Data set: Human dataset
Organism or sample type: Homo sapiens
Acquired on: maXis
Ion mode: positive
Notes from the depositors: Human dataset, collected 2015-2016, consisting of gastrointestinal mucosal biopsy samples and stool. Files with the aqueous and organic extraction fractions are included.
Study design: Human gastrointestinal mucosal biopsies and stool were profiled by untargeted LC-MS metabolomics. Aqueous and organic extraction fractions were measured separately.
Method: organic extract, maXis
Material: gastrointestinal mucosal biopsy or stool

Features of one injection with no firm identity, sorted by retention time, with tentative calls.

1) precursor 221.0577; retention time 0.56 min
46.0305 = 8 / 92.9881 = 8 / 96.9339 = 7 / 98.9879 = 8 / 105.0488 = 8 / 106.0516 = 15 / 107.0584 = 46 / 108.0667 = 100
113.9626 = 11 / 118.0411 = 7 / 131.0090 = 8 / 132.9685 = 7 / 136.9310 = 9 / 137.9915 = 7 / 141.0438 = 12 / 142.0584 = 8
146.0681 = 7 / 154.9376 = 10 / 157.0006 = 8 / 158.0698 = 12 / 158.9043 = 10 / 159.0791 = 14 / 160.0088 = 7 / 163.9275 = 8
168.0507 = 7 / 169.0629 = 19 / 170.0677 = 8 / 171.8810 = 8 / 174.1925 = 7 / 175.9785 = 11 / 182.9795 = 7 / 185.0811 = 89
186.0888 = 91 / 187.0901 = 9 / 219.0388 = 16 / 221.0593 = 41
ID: C10H10ClN4+; most likely C10H9ClN4 as [M+H]+. No structure assigned. Estimated probability 0.75.
Structure candidates for C10H9ClN4 [M+H]+, most likely first: 4-N-(6-chloropyridazin-3-yl)benzene-1,4-diamine, Nc1ccc(Nc2ccc(Cl)nn2)cc1 0.22; none of these 0.78
Assigned peaks: m/z 141.0438 C9H5N2+; m/z 158.0698 C9H8N3+; m/z 185.0811 C10H9N4+; m/z 221.0593 C10H10ClN4+ (precursor)

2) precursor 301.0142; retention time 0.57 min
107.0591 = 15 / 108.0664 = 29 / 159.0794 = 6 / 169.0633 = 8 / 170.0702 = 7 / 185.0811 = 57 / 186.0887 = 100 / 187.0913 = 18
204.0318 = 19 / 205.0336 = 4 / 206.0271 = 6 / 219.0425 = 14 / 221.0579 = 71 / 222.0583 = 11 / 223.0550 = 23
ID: Losses from the precursor: SO3 to 221.0579. Candidate ion formulas, none certain: C10H10ClN4O3S+, score 0.10.

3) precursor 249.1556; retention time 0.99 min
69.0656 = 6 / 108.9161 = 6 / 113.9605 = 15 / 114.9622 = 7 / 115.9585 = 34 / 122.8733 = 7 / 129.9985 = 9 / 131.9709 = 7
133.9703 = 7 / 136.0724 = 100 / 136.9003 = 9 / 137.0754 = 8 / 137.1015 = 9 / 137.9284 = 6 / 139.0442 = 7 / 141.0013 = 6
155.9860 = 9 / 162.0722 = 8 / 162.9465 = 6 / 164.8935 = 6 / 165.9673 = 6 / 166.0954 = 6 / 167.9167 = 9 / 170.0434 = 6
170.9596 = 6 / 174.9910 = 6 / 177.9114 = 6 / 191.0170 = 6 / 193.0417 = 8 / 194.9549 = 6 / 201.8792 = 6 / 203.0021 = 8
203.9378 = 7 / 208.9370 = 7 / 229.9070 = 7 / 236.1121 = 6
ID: Tentative composition C12H22N2NaO2+. A better scan would help confirm this. Estimated probability 0.72.
Assigned peaks: m/z 136.0724 C6H11NNaO+

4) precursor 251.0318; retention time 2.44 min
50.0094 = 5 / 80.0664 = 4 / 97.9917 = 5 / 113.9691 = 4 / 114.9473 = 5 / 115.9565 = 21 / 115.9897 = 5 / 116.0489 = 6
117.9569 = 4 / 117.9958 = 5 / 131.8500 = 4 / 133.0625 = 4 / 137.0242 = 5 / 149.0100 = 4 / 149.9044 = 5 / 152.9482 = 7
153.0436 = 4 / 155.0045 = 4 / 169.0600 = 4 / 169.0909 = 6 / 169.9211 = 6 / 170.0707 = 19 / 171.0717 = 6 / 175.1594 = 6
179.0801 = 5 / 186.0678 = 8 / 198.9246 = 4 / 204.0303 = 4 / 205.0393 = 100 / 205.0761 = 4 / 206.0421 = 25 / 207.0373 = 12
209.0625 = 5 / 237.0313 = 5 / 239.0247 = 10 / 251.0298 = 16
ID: Tentative composition C10H8ClN4O2+.

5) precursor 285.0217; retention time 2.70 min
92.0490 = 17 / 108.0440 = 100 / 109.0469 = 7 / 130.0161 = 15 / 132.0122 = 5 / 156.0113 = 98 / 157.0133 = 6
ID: Likely Sulfachloropyridazine, Nc1ccc(S(=O)(=O)Nc2ccc(Cl)nn2)cc1 or a close isomer (C10H9ClN4O2S, [M+H]+). Estimated probability 0.87.
Structure candidates for C10H9ClN4O2S [M+H]+, most likely first: Sulfachloropyridazine, Nc1ccc(S(=O)(=O)Nc2ccc(Cl)nn2)cc1 0.50; Sulfaclozine, Nc1ccc(S(=O)(=O)Nc2cncc(Cl)n2)cc1 0.06; none of these 0.44
Assigned peaks: m/z 92.0490 C6H6N+; m/z 108.0440 C6H6NO+; m/z 130.0161 C4H5ClN3+; m/z 132.0122 C4H6NO2S+; m/z 156.0113 C6H6NO2S+

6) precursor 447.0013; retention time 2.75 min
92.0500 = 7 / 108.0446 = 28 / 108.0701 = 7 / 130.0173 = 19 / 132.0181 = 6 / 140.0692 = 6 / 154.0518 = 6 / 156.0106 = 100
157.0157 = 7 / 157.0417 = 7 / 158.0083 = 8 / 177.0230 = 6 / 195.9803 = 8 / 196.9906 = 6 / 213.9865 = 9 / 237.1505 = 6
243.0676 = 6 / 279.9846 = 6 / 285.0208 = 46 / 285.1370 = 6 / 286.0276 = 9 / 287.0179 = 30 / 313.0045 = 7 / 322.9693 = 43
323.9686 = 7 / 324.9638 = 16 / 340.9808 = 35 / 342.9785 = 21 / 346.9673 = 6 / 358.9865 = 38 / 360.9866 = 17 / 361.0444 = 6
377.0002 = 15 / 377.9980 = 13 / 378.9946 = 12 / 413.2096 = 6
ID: Reads as metal adduct ion. Estimated probability 0.53.

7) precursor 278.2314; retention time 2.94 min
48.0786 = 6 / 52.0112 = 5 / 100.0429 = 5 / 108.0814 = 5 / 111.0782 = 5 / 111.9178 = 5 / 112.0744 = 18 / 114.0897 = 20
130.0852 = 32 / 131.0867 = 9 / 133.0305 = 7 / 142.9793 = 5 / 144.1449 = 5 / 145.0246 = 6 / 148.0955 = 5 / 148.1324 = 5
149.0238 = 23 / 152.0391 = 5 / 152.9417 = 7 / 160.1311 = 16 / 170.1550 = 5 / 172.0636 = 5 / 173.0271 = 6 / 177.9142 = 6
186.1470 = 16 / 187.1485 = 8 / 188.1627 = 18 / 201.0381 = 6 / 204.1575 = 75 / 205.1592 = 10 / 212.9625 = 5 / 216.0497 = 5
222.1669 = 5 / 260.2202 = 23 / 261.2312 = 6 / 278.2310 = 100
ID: Tentative composition C14H32NO4+. Estimated probability 0.60.
Assigned peaks: m/z 108.0814 C7H10N+; m/z 112.0744 C6H10NO+; m/z 114.0897 C6H12NO+; m/z 130.0852 C6H12NO2+; m/z 148.0955 C6H14NO3+; m/z 148.1324 C7H18NO2+; m/z 188.1627 C10H22NO2+; m/z 204.1575 C10H22NO3+; m/z 260.2202 C14H30NO3+; m/z 278.2310 C14H32NO4+ (precursor)

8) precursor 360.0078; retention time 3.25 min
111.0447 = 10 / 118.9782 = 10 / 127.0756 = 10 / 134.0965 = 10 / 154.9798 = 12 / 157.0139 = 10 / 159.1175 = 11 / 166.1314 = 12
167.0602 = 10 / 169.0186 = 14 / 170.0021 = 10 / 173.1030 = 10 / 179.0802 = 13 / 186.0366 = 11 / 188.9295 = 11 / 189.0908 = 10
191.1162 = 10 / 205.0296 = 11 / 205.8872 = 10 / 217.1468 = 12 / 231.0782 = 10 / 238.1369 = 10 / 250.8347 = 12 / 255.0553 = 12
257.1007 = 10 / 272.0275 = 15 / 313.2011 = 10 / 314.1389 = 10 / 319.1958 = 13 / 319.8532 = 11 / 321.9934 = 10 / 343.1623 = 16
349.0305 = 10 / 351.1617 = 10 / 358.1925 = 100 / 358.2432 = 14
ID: Small ions: 159.1175 C12H15+, 134.0965 C9H12N+, 111.0447 C6H7O2+.

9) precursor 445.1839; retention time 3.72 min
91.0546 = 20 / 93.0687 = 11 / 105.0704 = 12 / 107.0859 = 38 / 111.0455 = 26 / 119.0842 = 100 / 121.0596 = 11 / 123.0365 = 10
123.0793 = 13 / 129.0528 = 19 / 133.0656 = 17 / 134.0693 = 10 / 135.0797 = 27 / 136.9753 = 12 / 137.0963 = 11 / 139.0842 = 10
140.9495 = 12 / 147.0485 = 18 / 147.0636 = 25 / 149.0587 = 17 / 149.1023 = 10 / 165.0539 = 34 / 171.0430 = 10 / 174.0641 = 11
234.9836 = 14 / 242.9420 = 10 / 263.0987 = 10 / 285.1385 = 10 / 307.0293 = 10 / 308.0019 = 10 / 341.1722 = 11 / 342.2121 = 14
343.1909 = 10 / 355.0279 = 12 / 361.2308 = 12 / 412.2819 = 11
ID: Tentative composition C24H29O8+. A better scan would help confirm this. Estimated probability 0.71.
Assigned peaks: m/z 91.0546 C7H7+; m/z 93.0687 C7H9+; m/z 105.0704 C8H9+; m/z 107.0859 C8H11+; m/z 119.0842 C9H11+; m/z 123.0793 C8H11O+; m/z 133.0656 C9H9O+; m/z 135.0797 C9H11O+; m/z 137.0963 C9H13O+; m/z 147.0636 C6H11O4+; m/z 149.0587 C9H9O2+; m/z 165.0539 C9H9O3+; m/z 171.0430 C11H7O2+; m/z 341.1722 C21H25O4+; m/z 343.1909 C21H27O4+

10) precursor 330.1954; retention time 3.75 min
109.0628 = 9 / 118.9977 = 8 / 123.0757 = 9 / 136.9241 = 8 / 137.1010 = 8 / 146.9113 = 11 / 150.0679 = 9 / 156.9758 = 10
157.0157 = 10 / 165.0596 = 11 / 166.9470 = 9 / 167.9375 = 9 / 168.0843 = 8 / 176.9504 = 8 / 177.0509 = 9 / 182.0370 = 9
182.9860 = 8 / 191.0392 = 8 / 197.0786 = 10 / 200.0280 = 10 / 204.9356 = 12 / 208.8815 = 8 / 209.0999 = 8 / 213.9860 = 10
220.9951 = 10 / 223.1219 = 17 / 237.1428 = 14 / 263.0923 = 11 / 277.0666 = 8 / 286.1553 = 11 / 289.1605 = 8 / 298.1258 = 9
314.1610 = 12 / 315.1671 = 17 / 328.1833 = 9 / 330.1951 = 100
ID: Tentative composition C22H24N3+. A better scan would help confirm this. Some main peaks are unassigned, so the spectrum may be mixed.

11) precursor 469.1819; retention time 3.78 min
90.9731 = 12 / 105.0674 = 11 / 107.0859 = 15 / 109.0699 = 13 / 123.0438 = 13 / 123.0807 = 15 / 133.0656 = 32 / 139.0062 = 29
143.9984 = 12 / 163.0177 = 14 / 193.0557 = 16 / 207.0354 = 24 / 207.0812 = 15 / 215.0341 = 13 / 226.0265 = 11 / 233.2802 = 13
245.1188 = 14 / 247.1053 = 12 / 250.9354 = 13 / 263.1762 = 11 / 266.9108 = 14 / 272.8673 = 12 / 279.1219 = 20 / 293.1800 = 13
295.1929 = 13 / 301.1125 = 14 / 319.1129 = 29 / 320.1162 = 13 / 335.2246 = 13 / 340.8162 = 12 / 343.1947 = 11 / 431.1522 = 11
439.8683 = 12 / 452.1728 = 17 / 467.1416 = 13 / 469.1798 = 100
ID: Tentative composition C24H30NaO8+. A better scan would help confirm this. Some main peaks are unassigned, so the spectrum may be mixed.

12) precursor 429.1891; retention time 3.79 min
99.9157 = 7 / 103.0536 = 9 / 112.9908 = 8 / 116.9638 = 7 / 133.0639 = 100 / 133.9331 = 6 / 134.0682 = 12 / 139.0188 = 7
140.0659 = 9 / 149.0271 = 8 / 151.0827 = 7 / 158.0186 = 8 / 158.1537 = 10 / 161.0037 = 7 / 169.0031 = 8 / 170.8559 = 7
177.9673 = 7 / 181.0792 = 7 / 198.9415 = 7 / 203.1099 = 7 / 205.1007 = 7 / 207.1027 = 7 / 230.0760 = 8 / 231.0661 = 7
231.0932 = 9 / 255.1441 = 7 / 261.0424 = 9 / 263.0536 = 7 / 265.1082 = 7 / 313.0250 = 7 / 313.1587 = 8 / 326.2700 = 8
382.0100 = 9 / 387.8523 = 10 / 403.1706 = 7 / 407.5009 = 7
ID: Composition C24H29O7+; not identified further. A better scan would help confirm this. Estimated probability 0.90.
Assigned peaks: m/z 103.0536 C8H7+; m/z 133.0639 C9H9O+; m/z 205.1007 C16H13+; m/z 207.1027 C12H15O3+; m/z 231.0661 C13H11O4+; m/z 263.0536 C13H11O6+; m/z 265.1082 C14H17O5+; m/z 313.1587 C23H21O+; m/z 403.1706 C22H27O7+

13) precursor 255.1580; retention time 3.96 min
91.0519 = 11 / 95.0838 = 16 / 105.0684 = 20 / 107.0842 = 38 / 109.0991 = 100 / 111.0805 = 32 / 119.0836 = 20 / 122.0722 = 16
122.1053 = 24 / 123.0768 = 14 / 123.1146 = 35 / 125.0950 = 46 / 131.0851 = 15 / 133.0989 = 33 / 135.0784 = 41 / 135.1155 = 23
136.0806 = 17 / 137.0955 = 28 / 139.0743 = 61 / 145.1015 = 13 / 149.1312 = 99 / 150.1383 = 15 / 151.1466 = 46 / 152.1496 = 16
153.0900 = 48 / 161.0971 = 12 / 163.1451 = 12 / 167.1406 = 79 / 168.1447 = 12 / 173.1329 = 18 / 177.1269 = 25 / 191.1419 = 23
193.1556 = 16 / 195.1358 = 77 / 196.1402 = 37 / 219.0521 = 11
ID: Composition C14H23O4+; not identified further. Estimated probability 1.00.
Assigned peaks: m/z 105.0684 C8H9+; m/z 107.0842 C8H11+; m/z 111.0805 C7H11O+; m/z 125.0950 C8H13O+; m/z 131.0851 C10H11+; m/z 135.1155 C10H15+; m/z 137.0955 C9H13O+; m/z 139.0743 C8H11O2+; m/z 145.1015 C11H13+; m/z 149.1312 C11H17+; m/z 151.1466 C11H19+; m/z 153.0900 C9H13O2+; m/z 173.1329 C13H17+; m/z 177.1269 C12H17O+; m/z 191.1419 C13H19O+; m/z 195.1358 C12H19O2+

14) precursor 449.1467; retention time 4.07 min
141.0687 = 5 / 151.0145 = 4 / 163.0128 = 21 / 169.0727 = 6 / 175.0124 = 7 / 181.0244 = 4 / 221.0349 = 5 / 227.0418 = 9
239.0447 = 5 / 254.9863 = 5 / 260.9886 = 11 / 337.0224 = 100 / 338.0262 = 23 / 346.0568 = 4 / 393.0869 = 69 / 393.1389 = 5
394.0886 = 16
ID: Tentative composition C19H31O8P2+. A better scan would help confirm this. Estimated probability 0.71.
Structure candidates for C19H30O8P2 [M+H]+, most likely first: CC(C)(C)c1ccc(OP2(=O)OCC3(COP(=O)(O)OC3)CO2)c(C(C)(C)C)c1 0.32; none of these 0.68
Assigned peaks: m/z 141.0687 C11H9+; m/z 151.0145 C4H8O4P+; m/z 181.0244 C5H10O5P+; m/z 337.0224 C11H15O8P2+; m/z 393.0869 C15H23O8P2+

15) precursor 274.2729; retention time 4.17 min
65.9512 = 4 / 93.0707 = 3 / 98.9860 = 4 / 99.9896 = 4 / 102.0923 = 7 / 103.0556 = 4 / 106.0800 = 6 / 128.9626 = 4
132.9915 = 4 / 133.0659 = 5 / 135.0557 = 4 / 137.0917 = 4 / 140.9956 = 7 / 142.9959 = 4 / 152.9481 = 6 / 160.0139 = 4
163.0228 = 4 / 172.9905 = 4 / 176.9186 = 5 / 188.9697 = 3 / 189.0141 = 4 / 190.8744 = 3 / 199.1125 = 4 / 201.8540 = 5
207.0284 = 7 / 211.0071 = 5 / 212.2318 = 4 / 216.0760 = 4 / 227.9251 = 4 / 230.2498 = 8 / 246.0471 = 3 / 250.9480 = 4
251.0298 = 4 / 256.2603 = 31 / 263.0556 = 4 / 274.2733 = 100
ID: Tentative composition C16H36NO2+.

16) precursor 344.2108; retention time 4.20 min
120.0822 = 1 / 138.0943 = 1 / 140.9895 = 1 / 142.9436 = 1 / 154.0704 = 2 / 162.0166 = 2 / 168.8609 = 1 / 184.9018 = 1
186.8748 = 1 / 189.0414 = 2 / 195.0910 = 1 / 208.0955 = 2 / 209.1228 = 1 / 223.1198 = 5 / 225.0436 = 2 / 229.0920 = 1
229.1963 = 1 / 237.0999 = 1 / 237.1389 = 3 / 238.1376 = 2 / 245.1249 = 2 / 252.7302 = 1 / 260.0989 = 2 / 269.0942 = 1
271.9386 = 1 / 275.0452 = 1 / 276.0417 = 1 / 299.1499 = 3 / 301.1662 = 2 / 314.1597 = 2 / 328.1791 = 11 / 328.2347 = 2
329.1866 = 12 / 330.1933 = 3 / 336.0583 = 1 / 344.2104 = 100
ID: [M+H]+ of C23H25N3; best candidate, uncertain: Methyl violet 2B free base, CN(C)c1ccc(C(=C2C=CC(=N)C=C2)c2ccc(N(C)C)cc2)cc1.
